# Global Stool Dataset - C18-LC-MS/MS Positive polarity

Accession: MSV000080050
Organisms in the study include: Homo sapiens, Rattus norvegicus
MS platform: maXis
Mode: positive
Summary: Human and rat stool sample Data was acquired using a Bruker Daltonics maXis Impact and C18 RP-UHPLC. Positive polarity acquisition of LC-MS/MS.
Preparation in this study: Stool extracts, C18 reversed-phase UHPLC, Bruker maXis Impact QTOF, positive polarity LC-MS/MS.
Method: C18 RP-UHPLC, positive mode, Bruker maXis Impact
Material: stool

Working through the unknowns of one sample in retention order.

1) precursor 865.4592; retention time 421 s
130.062, 9 [C7H9NNa+]; 180.100, 17; 202.079, 9 [C5H13N3NaO4+]; 285.074, 5; 293.186, 16 [C19H26NaO+]; 305.185, 6 [C17H25N2O3+]; 315.164, 4; 441.276, 4; 442.206, 5; 444.224, 100; 445.229, 25; 446.238, 10; 448.160, 5; 529.319, 4 [C37H41N2O+]; 591.315, 5; 595.348, 14; 596.355, 6 [C34H47N5NaO3+]; 597.359, 5
Best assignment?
Tentative composition C50H62N6NaO6+. This ion alone may not settle the call. (p = 0.71)

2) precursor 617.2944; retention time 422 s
120.078, 7; 148.075, 100 [C9H10NO+]; 149.080, 7; 166.085, 40; 167.088, 11; 180.098, 15; 241.141, 14 [C11H19N3O3+•]; 255.148, 7 [C16H19N2O+]; 273.157, 23; 274.159, 9; 291.168, 7; 293.182, 7; 301.153, 12 [C17H21N2O3+]; 302.153, 10 [C21H20NO+]; 462.147, 7; 477.989, 9; 492.209, 9; 540.003, 9
Which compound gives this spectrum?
Tentative composition C34H41N4O7+. A better scan would help confirm this. (p = 0.78)

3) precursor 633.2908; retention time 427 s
106.066, 23; 133.088, 26; 166.088, 26; 168.099, 33; 180.100, 100; 181.048, 20 [C9H9O4+]; 255.149, 24 [C16H19N2O+]; 284.110, 22 [C11H16N4O5+•]; 285.158, 88 [C17H21N2O2+]; 286.167, 45 [C17H22N2O2+•]; 299.142, 38 [C22H19O+]; 311.136, 26 [C15H21NO6+•]; 420.225, 21 [C25H30N3O3+]; 421.236, 28; 446.205, 68 [C26H28N3O4+]; 464.217, 73; 465.211, 35 [C25H29N4O5+]; 508.214, 26
Which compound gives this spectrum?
Tentative composition C34H41N4O8+. Class: Tetrapyrroles and derivatives. A better scan would help confirm this. (p = 0.89)

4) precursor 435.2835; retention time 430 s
121.038, 22 [C6H5N2O+]; 121.101, 15 [C9H13+]; 126.093, 16; 139.050, 100 [C6H7N2O2+]; 139.110, 22 [C9H15O+]; 144.080, 55 [C10H10N+]; 168.102, 24 [C9H14NO2+]; 194.121, 20; 197.127, 18 [C10H17N2O2+]; 201.132, 15; 267.203, 19; 273.180, 17 [C13H25N2O4+]; 276.197, 26; 295.150, 17; 339.228, 24; 373.279, 15; 417.276, 19; 435.283, 63 [C24H39N2O5+ (precursor)]
Annotation?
Tentative composition C24H39N2O5+. (p = 0.53)

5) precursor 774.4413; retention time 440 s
126.091, 9 [C7H12NO+]; 180.101, 96; 181.105, 22; 194.117, 9 [C11H16NO2+]; 293.180, 10 [C11H25N4O5+]; 303.169, 22 [C17H23N2O3+]; 304.170, 21; 345.182, 8; 357.179, 100; 358.185, 36; 359.194, 19 [C20H27N2O4+]; 360.199, 9; 482.267, 43 [C32H36NO3+]; 483.264, 23 [C31H35N2O3+]; 484.278, 61 [C27H38N3O5+]; 485.281, 27; 614.120, 9; 649.357, 9 [C36H49N4O7+]
Annotation?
Tentative composition C43H60N5O8+. (p = 0.60)

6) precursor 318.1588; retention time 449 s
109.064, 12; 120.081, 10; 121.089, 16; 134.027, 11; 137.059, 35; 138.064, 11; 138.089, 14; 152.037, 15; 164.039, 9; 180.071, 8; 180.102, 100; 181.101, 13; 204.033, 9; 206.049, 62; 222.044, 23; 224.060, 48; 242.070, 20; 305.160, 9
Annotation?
No annotation.

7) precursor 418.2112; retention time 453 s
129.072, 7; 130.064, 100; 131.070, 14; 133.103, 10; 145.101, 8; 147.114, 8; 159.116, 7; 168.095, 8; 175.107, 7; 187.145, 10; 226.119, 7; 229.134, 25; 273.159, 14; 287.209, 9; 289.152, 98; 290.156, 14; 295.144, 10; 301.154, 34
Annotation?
Likely formula C25H27N3O3 ([M+H]+, ion C25H28N3O3+).

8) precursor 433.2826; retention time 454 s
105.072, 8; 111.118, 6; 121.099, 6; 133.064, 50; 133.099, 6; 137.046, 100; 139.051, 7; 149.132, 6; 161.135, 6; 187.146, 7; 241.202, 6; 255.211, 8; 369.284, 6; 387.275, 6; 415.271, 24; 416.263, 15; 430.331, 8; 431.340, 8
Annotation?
Mass differences fit H2O to 415.271. Low-mass fragments fit 149.132 C11H17+.

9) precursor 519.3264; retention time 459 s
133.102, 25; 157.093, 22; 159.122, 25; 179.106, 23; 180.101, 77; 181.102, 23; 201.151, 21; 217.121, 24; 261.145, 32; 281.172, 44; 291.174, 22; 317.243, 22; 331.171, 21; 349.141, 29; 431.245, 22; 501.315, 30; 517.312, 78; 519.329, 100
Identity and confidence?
Mass differences fit H2O to 501.315.

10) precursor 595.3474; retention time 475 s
168.101, 17 [C9H14NO2+]; 180.101, 100; 181.102, 14; 258.167, 14; 259.205, 13 [C18H27O+]; 303.168, 12; 313.152, 11 [C15H23NO6+•]; 317.084, 12; 341.159, 13 [C18H21N4O3+]; 345.181, 34 [C22H23N3O+•]; 355.244, 13 [C18H33N3O4+•]; 470.263, 75 [C26H36N3O5+]; 471.261, 29 [C30H35N2O3+]; 472.250, 19; 473.236, 13; 592.390, 12; 593.395, 17; 595.344, 52 [C33H47N4O6+ (precursor)]
What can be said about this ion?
Tentative composition C33H47N4O6+. Class: Tetrapyrroles and derivatives. (p = 0.55)

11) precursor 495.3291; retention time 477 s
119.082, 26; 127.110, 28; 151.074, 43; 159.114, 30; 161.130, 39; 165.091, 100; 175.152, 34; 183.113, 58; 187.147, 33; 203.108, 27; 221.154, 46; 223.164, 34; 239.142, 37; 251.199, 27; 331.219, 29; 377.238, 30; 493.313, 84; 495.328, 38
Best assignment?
Low-mass fragments fit 165.091 C10H13O2+.

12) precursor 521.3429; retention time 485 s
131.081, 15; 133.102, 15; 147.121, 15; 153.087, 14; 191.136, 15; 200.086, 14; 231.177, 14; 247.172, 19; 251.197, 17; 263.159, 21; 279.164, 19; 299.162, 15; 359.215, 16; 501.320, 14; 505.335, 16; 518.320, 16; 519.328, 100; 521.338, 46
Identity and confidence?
Low-mass fragments fit 131.081 C5H11N2O2+.

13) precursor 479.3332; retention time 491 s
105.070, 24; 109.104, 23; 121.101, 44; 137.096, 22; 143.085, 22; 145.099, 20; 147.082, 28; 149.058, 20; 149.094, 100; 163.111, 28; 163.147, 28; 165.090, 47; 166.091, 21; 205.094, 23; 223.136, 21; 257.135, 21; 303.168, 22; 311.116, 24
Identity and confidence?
Tentative composition C28H47O6+. A better scan would help confirm this. Some main peaks are unassigned, so the spectrum may be mixed.

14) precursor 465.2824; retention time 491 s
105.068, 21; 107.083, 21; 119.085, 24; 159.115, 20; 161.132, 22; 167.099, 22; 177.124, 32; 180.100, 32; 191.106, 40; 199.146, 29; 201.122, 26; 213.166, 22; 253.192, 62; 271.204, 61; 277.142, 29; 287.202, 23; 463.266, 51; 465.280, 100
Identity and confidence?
Low-mass fragments fit 161.132 C12H17+, 119.085 C9H11+.

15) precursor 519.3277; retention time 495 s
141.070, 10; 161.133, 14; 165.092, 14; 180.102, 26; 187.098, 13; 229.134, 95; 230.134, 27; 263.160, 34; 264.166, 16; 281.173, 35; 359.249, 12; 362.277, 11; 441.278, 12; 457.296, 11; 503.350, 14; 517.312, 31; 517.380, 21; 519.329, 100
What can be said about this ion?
Low-mass fragments fit 141.070 C11H9+.

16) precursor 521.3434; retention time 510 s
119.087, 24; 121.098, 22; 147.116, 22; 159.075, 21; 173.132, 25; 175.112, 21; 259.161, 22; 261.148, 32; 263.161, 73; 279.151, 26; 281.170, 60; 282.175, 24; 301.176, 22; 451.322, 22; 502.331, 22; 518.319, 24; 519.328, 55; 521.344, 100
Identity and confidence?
Low-mass fragments fit 173.132 C13H17+, 159.075 C6H11N2O3+, 147.116 C11H15+.

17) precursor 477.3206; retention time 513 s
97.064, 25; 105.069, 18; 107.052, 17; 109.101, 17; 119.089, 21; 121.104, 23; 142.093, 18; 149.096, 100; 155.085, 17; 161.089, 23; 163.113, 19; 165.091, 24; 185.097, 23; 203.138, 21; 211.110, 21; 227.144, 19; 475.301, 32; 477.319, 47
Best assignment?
Low-mass fragments fit 155.085 C12H11+, 109.101 C8H13+, 97.064 C6H9O+.

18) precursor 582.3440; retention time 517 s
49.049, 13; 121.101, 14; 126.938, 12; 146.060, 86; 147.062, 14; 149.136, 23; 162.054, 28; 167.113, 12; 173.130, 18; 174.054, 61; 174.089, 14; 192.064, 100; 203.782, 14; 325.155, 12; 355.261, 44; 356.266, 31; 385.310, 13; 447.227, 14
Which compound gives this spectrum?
Low-mass fragments fit 121.101 C9H13+.

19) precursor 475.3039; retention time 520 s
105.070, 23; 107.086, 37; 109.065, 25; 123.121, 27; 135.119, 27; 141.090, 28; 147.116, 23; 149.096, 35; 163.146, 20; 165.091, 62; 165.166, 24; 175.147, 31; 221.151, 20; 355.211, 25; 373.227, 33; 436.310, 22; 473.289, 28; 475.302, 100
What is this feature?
Ion formula C28H43O6+; adduct and structure open.

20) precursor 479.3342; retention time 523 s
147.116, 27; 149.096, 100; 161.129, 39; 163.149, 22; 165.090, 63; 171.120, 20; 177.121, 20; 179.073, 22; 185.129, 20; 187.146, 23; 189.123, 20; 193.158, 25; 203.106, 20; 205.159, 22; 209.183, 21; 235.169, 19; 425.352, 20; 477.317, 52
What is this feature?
Low-mass fragments fit 165.090 C10H13O2+, 147.116 C11H15+.

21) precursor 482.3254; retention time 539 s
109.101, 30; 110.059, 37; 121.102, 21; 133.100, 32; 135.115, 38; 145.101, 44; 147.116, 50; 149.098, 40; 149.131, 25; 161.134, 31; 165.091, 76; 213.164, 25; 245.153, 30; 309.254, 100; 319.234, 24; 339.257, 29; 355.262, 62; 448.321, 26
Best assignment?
Tentative composition C30H44NO4+. A better scan would help confirm this.

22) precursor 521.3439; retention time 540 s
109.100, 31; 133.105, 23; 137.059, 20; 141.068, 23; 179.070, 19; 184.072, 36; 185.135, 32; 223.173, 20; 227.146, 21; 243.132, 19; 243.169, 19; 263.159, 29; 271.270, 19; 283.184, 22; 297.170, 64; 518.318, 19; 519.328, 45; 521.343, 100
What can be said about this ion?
Low-mass fragments fit 137.059 C8H9O2+.

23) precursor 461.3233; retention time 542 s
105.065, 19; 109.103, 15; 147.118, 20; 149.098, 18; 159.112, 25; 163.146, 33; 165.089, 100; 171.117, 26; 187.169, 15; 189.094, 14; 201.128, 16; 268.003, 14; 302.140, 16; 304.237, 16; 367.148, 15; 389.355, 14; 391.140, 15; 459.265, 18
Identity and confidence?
Low-mass fragments fit 171.117 C13H15+, 105.065 C3H9N2O2+.

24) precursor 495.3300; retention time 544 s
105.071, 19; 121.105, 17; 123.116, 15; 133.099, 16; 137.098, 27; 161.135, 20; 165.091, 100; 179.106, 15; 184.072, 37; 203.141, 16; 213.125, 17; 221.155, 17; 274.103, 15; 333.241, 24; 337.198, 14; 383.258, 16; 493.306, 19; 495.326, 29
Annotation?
Low-mass fragments fit 165.091 C10H13O2+.

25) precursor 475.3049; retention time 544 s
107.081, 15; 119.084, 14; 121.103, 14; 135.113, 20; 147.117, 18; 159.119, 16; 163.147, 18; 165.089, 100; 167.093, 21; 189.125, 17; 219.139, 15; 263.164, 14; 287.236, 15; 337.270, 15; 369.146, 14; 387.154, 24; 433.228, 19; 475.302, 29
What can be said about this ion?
Low-mass fragments fit 135.113 C5H15N2O2+, 107.081 C3H11N2O2+.
